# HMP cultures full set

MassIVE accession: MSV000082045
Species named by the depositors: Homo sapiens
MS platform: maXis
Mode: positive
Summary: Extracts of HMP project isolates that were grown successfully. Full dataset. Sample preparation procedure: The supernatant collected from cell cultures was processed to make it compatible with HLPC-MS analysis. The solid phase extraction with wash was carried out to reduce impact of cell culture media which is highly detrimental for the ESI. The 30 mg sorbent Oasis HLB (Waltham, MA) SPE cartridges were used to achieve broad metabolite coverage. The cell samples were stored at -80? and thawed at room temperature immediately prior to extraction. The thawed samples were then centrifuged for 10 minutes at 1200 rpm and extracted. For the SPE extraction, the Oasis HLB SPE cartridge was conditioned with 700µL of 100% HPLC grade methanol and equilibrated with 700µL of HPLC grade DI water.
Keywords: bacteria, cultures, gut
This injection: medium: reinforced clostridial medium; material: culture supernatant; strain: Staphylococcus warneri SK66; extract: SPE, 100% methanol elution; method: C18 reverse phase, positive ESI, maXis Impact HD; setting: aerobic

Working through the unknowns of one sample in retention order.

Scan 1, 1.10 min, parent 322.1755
120.080 : 1.000; 223.109 : 0.394 (C14H13N3+•); 136.075 : 0.242 (C8H10NO+);
219.148 : 0.232 (C13H19N2O+); 177.104 : 0.184; 86.093 : 0.154;
110.071 : 0.129 (C5H8N3+); 125.070 : 0.117 (C6H9N2O+); 129.100 : 0.112;
84.083 : 0.099; 86.060 : 0.096 (C4H8NO+); 224.103 : 0.087 (C10H14N3O3+ loss of C6H10O);
180.089 : 0.081; 210.086 : 0.069 (C9H12N3O3+); 201.086 : 0.068 (C8H13N2O4+);
112.083 : 0.065; 97.026 : 0.065; 144.082 : 0.065;
187.107 : 0.060 (C8H15N2O3+); 156.082 : 0.059; 237.119 : 0.057;
255.142 : 0.054
Which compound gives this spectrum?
Tentatively Phe-Gly-Val, CC(C)C(NC(=O)CNC(=O)C(N)Cc1ccccc1)C(=O)O or a related isomer (C16H23N3O4, [M+H]+).
Structure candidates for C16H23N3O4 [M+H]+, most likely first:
Phe-Val-Gly, CC(C)C(NC(=O)C(N)Cc1ccccc1)C(=O)NCC(=O)O 6%
Phe-Gly-Val, CC(C)C(NC(=O)CNC(=O)C(N)Cc1ccccc1)C(=O)O 5%
Val-Phe-Gly, CC(C)C(N)C(=O)NC(Cc1ccccc1)C(=O)NCC(=O)O 4%
other 85%

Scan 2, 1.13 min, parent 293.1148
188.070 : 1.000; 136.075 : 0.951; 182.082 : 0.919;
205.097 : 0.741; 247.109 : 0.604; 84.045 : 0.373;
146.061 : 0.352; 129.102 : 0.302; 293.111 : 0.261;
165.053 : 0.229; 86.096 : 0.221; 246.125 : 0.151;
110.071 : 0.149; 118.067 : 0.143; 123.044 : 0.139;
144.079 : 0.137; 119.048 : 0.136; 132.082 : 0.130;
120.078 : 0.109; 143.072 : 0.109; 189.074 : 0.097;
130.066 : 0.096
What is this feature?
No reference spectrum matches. No confident formula. Losses from the precursor: CH2O2 to 247.109. Fragments with one fitting formula: 129.102 C6H13N2O+, 123.044 C7H7O2+, 110.071 C5H8N3+, 86.096 C5H12N+. Often a marker: 86.096 (leucine or isoleucine immonium); isomers are possible.

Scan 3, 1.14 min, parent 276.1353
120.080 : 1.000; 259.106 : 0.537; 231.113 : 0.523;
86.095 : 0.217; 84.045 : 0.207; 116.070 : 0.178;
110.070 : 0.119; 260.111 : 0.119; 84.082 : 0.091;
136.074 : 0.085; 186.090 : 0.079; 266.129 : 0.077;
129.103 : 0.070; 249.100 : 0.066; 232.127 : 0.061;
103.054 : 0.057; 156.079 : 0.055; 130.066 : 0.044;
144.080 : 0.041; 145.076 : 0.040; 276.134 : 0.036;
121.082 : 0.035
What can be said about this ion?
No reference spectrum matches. No confident formula. Losses from the precursor: CH3NO to 231.113. Fragments with one fitting formula: 116.070 C5H10NO2+, 103.054 C8H7+.

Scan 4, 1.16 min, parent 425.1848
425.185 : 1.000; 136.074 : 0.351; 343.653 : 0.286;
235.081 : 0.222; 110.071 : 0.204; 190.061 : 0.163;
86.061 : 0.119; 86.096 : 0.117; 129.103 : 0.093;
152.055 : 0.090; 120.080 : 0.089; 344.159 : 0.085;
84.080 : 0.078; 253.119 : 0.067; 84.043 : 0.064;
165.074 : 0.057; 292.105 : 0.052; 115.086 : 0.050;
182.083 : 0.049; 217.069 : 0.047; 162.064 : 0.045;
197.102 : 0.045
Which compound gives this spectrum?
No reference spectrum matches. No confident formula. Fragments with one fitting formula: 115.086 C5H11N2O+, 110.071 C5H8N3+, 86.096 C5H12N+, 84.080 C5H10N+. Often a marker: 110.071 (histidine immonium), 86.096 (leucine or isoleucine immonium), 84.080 (lysine or pipecolate immonium); isomers are possible.

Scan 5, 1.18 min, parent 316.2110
316.211 : 1.000 (precursor); 216.122 : 0.380 (C10H18NO4+); 122.060 : 0.282 (C7H8NO+);
277.129 : 0.199; 231.124 : 0.141; 110.071 : 0.125;
176.091 : 0.116 (C7H14NO4+); 164.071 : 0.083 (C9H10NO2+); 84.080 : 0.074 (C5H10N+);
159.065 : 0.070 (C7H11O4+); 86.096 : 0.068 (C5H12N+); 156.077 : 0.052;
217.121 : 0.034 (C14H17O2+ loss of C2H13NO3); 273.134 : 0.033; 259.119 : 0.031;
129.101 : 0.027; 130.061 : 0.027; 172.087 : 0.027;
136.076 : 0.026 (C8H10NO+); 102.091 : 0.025 (C5H12NO+); 302.114 : 0.024;
120.080 : 0.023
What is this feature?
Best ion formula, uncertain: C16H30NO5+.
Structure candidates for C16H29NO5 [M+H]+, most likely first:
COC(=O)CCC(=O)OCCN1C(C)(C)CC(O)CC1(C)C 24%
C=C(CC(=O)OC)OOCCN1C(C)(C)CC(O)CC1(C)C 3%
other 73%

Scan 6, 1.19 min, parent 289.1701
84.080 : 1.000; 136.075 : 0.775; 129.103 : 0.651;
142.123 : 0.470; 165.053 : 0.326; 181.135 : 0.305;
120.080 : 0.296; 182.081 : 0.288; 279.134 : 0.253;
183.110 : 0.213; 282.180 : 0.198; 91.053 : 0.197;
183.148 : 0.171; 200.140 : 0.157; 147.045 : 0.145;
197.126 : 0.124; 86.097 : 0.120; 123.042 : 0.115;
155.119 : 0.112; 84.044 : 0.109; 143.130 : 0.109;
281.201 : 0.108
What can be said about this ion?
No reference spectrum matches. No confident formula. Fragments with one fitting formula: 142.123 C8H16NO+, 84.044 C4H6NO+.

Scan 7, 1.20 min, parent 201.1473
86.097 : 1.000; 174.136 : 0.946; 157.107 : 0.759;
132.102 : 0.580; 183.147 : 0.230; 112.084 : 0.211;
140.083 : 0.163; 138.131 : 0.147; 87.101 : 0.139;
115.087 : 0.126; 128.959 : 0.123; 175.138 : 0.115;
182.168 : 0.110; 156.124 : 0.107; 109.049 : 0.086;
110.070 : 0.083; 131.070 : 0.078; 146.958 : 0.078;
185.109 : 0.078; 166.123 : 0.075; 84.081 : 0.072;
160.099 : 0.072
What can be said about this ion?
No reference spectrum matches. No confident formula. Losses from the precursor: HCN to 174.136. Fragments with one fitting formula: 132.102 C6H14NO2+.

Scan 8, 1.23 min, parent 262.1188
197.128 : 1.000; 188.070 : 0.960 (C11H10NO2+ loss of C2H6N2O); 205.096 : 0.588 (C11H13N2O2+ loss of C2H3NO);
146.059 : 0.353 (C9H8NO+); 132.081 : 0.327 (C9H10N+); 86.096 : 0.326 (C5H12N+);
216.114 : 0.321; 262.118 : 0.313 (precursor); 241.131 : 0.237;
159.092 : 0.221; 223.118 : 0.171; 136.074 : 0.169;
244.107 : 0.145 (C13H14N3O2+ loss of H2O); 130.063 : 0.138; 84.081 : 0.128 (C5H10N+);
85.039 : 0.116 (C3H5N2O+); 118.064 : 0.115 (C8H8N+); 258.155 : 0.115;
170.060 : 0.110 (C11H8NO+ loss of C2H8N2O2); 187.087 : 0.109 (C11H11N2O+ loss of C2H5NO2); 189.075 : 0.105;
198.135 : 0.085
What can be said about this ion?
The ion is C13H16N3O3+. Likely class: Carboxylic acids and derivatives.
